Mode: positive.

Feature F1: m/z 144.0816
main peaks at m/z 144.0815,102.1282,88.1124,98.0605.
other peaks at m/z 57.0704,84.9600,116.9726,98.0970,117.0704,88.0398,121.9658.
Tentative composition C10H10N+. A better scan would help confirm this. Retention time: 3.1 min.

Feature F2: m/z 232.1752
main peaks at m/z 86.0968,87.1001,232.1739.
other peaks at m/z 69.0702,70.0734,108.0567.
C11H23N2O3+; most likely C11H22N2O3 as [M+H]+. No structure assigned. Likely class: Carboxylic acids and derivatives. What was isolated is the M+1 isotope of that ion. Retention time: 2.8 min.

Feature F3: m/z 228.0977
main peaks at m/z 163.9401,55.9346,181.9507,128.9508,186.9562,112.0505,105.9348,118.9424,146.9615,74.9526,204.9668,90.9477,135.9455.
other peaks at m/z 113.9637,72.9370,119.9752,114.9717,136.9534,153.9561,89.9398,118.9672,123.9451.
Tentative composition C9H14N3O4+. Some main peaks are unassigned, so the spectrum may be mixed. Retention time: 1.1 min.

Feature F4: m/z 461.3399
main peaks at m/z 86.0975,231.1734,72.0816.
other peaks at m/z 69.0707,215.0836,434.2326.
Possibly a dimer of the ion at 231.1734. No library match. Formula: undetermined. Small ions: 72.0816 C4H10N+, 69.0707 C5H9+. Retention time: 3.2 min.

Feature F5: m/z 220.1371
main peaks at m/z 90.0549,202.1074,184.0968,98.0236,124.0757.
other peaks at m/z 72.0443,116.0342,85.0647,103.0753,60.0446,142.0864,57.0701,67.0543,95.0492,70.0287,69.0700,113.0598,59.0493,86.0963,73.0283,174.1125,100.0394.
[M+H]+ of C9H18N2O4; a weak lead is Serylleucine, CC(C)CC(NC(=O)C(N)CO)C(=O)O or something close to it. What was isolated is the M+1 isotope of that ion. Retention time: 2.6 min.

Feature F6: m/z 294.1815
main peaks at m/z 84.0808 [C5H10N+],294.1815 [C15H24N3O3+ (precursor)],129.1020 [C6H13N2O+].
other peaks at m/z 120.0808 [C8H10N+],58.0654 [C3H8N+],161.1134,147.1128 [C6H15N2O2+],277.1535 [C15H21N2O3+ loss of NH3],90.9021,147.0767 [C5H11N2O3+],208.8820,89.8819.
[M+H]+ of C15H23N3O3; a weak lead is Lysylphenylalanine, NCCCCC(N)C(=O)NC(Cc1ccccc1)C(=O)O or something close to it. Likely class: Carboxylic acids and derivatives. Retention time: 1.6 min.
Possible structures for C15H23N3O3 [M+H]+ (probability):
Lysylphenylalanine, NCCCCC(N)C(=O)NC(Cc1ccccc1)C(=O)O, p=0.57
phenylalanyllysine, NCCCCC(NC(=O)C(N)Cc1ccccc1)C(=O)O, p=0.06
none of these, p=0.37

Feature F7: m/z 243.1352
main peaks at m/z 86.0968 [C5H12N+],84.0448 [C4H6NO+],197.1295 [C10H17N2O2+ loss of CH2O2],132.1023 [C6H14NO2+],243.1352 [C11H19N2O4+ (precursor)].
other peaks at m/z 113.0599 [C6H9O2+],225.1240 [C11H17N2O3+ loss of H2O],129.0661 [C5H9N2O2+],210.8551,128.9058,134.9064,84.0811,68.9258,62.9040.
C11H19N2O4+; most likely C11H18N2O4 as [M+H]+. No structure assigned. Likely class: Carboxylic acids and derivatives. Retention time: 2.9 min.
Possible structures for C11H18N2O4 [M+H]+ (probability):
3-(5-butan-2-yl-3,6-dioxopiperazin-2-yl)propanoic acid, CCC(C)C1NC(=O)C(CCC(=O)O)NC1=O, p=0.06
PyroglutamylIsoleucine, CCC(C)C(NC(=O)C1CCC(=O)N1)C(=O)O, p=0.06
Pyroglutamylleucine, CC(C)CC(NC(=O)C1CCC(=O)N1)C(=O)O, p=0.05
none of these, p=0.83

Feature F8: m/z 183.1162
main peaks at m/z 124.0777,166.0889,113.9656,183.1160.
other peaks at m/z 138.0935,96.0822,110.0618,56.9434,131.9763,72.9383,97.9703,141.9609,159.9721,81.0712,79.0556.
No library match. Formula: undetermined. Precursor loses NH3 to 166.0889, CH3NO to 138.0935. Retention time: 3.6 min.

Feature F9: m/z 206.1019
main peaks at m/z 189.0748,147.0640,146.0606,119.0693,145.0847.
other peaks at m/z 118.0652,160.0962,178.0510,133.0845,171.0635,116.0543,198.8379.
Probably not a sample metabolite as such: magnesium adduct ion, MgC8H17NO2Na+. Retention time: 2.8 min.

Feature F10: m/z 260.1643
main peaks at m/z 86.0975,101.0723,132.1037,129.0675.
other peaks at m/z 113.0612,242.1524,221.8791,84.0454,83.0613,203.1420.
Tentative composition C16H22NO2+. This ion alone may not settle the call. Some main peaks are unassigned, so the spectrum may be mixed. Retention time: 3.2 min.

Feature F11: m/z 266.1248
main peaks at m/z 150.0775 [C6H8N5+],156.9977.
other peaks at m/z 241.0909,266.1254 [C11H16N5O3+ (precursor)],197.0293,243.1068,116.9661,154.9794,117.0545 [C5H9O3+],216.9867,199.0446,104.0873,245.0021,81.0995,76.9766.
C11H16N5O3+; most likely C11H15N5O3 as [M+H]+. No structure assigned. A better scan would help confirm this. Retention time: 1.6 min.
Possible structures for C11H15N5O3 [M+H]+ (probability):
N6-Methyl-deoxyadenosine, CNc1ncnc2c1ncn2C1CC(O)C(CO)O1, p=0.16
none of these, p=0.84

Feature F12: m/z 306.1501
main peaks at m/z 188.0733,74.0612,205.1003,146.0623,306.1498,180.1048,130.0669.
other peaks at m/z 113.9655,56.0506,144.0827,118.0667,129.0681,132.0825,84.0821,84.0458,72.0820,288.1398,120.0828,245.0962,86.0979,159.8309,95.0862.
Tentative composition C12H24N3O4S+. A better scan would help confirm this. Retention time: 3.6 min.

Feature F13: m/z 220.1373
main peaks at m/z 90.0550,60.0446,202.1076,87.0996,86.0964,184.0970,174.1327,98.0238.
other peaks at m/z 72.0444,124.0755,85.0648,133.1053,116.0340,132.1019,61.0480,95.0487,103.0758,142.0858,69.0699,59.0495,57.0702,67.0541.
C9H19N2O4+; most likely C9H18N2O4 as [M+H]+. No structure assigned. Likely class: Carboxylic acids and derivatives. What was isolated is the M+1 isotope of that ion. Retention time: 1.8 min.

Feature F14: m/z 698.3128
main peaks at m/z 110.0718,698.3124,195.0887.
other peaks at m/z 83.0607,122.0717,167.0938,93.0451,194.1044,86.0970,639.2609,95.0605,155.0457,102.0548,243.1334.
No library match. Formula: undetermined. Small ions: 93.0451 C5H5N2+, 83.0607 C4H7N2+. Retention time: 3.1 min.

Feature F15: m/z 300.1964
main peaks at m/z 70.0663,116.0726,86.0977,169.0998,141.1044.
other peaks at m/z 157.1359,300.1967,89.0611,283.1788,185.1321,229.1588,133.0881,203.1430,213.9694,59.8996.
Tentative composition C19H26NO2+. This spectrum alone may not be enough to confirm it. Retention time: 3.6 min.

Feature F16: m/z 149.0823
main peaks at m/z 67.0291 [C3H3N2+ loss of C4H6N2],56.0497 [C3H6N+ loss of C4H3N3].
other peaks at m/z 149.0822 [C7H9N4+ (precursor)],104.0528,61.0108,133.0317,108.0683,102.0548,108.0554,87.0264,122.0712,121.0281.
C7H9N4+; most likely C7H8N4 as [M+H]+. No structure assigned. Retention time: 1.0 min.
Possible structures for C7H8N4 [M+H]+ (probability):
(2,6-dimethylpyrimidin-4-yl)cyanamide, Cc1cc(NC#N)nc(C)n1, p=0.50
Cc1nc(C)nc(CC#N)n1 (in silico), p=0.03
none of these, p=0.47

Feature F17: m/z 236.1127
main peaks at m/z 126.0549 [C6H8NO2+],84.0443 [C4H6NO+],138.0549 [C7H8NO2+ loss of C2H10O4],144.0654 [C6H10NO3+ loss of C3H8O3],186.0759 [C8H12NO4+ loss of CH6O2],204.0864 [C8H14NO5+ loss of CH4O],98.0599 [C5H8NO+],96.0443 [C5H6NO+],60.0445 [C2H6NO+],86.0963 [C5H12N+].
other peaks at m/z 168.0652 [C8H10NO3+ loss of CH8O3],97.0283 [C5H5O2+],109.0282 [C6H5O2+],127.0388 [C6H7O3+],108.0442 [C6H6NO+],80.0492 [C5H6N+],87.0999,81.0333 [C5H5O+],70.0651 [C4H8N+],68.0494 [C4H6N+],69.0334,88.0395.
[M+H]+ of C9H17NO6; probably Methyl 2-acetamido-2-deoxy-glucopyranoside, COC1OC(CO)C(O)C(O)C1NC(C)=O or a near isomer. Retention time: 1.1 min.
Possible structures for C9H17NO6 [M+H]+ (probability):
Methyl 2-acetamido-2-deoxy-glucopyranoside, COC1OC(CO)C(O)C(O)C1NC(C)=O, p=0.30
COC1OC(CO)C(O)C(NC(C)=O)C1O, p=0.04
COC1OC(C(O)CO)C(O)C1NC(C)=O, p=0.03
none of these, p=0.63

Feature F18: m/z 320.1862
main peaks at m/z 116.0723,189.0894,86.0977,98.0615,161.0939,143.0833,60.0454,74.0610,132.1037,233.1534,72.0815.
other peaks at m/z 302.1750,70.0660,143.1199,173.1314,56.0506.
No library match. Formula: undetermined. Precursor loses H2O to 302.1750. Small ions: 72.0815 C4H10N+, 70.0660 C4H8N+. Retention time: 3.2 min.

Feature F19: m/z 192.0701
main peaks at m/z 132.0483 [C5H10NOS+ loss of C2H4O2],86.0604 [C4H8NO+],105.0010 [C3H5O2S+ loss of C4H9NO],133.0323 [C5H9O2S+ loss of C2H5NO],55.0183 [C3H3O+].
other peaks at m/z 115.0217 [C5H7OS+ loss of C2H7NO2],174.0589 [C7H12NO2S+ loss of H2O],86.0967 [C5H12N+],130.0500 [C5H8NO3+ loss of C2H6S],110.0890.
Likely 3-(2-acetamidoethylsulfanyl)propanoic acid, CC(=O)NCCSCCC(=O)O (C7H13NO3S, [M+H]+). Retention time: 2.9 min.
Possible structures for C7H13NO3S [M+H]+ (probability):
3-(2-acetamidoethylsulfanyl)propanoic acid, CC(=O)NCCSCCC(=O)O, p=0.72
none of these, p=0.28

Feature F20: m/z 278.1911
main peaks at m/z 278.1904 [C20H24N+ (precursor)],91.0543 [C7H7+],105.0701 [C8H9+],117.0700 [C9H9+],233.1326 [C18H17+ loss of C2H7N],191.0862 [C15H11+ loss of C5H13N].
other peaks at m/z 218.1099 [C17H14+•],219.0574,129.0705 [C10H9+],204.0933 [C16H12+•],201.0459,240.1797,182.2154,266.9300,201.7619,84.0812 [C5H10N+],261.9171,59.0906,63.0649.
Composition C20H24N+; not identified further. A better scan would help confirm this. Retention time: 2.6 min.

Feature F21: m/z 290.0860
main peaks at m/z 174.0386 [C5H5N5NaO+],72.0808 [C4H10N+],290.0850 [C10H13N5NaO4+ (precursor)].
other peaks at m/z 70.0651 [C4H8N+],143.1176,86.0963,74.0599 [C3H8NO+],171.1123,144.0418,71.0683,135.8820,231.9054,71.0490,120.0665,62.0358.
[M+Na]+ of C10H13N5O4; a weak lead is 2'-Deoxyguanosine, N=c1nc(O)c2ncn(C3CC(O)C(CO)O3)c2[nH]1 or something close to it. Retention time: 1.2 min.
Possible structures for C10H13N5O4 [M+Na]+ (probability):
2'-Deoxyguanosine, N=c1nc(O)c2ncn(C3CC(O)C(CO)O3)c2[nH]1, p=0.38
Nc1nc(=O)c2ncn(C3OC(CO)CC3O)c2[nH]1, p=0.04
none of these, p=0.58

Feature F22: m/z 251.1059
main peaks at m/z 74.0599 [C3H8NO+],150.0581 [C5H12NO2S+],251.1057 [C9H19N2O4S+ (precursor)],56.0496 [C3H6N+],104.0527 [C4H10NS+].
other peaks at m/z 137.0460,133.0316 [C5H9O2S+],84.0443 [C4H6NO+],190.0538 [C7H12NO3S+ loss of C2H7NO],57.0336 [C3H5O+],196.1958,155.0924,104.0467,56.0473,201.9723,72.0240,134.1407.
[M+H]+ of C9H18N2O4S; probably Thr-Met, CSCCC(NC(=O)C(N)C(C)O)C(=O)O or a near isomer. Retention time: 1.3 min.
Possible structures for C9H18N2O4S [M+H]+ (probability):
Thr-Met, CSCCC(NC(=O)C(N)C(C)O)C(=O)O, p=0.79
none of these, p=0.21

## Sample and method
Sample origin: Mus musculus
Instrument: Q Exactive
Project: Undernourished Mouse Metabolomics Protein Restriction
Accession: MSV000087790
